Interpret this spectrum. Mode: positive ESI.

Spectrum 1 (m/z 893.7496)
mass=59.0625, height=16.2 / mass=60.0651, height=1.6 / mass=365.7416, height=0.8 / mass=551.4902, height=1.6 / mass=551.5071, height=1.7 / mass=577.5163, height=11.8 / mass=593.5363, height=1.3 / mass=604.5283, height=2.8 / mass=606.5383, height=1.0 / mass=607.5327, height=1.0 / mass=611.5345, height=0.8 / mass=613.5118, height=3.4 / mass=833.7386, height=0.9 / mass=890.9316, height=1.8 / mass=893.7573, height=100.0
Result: Composition C56H102NaO6+; not identified further. This ion alone may not settle the call. Observed at 636 s.

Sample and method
Sample origin: Mus musculus
Material: Sciatic Nerve
Method: positive ion mode
Health: diabetic
Genotype: db/db diabetic
Title: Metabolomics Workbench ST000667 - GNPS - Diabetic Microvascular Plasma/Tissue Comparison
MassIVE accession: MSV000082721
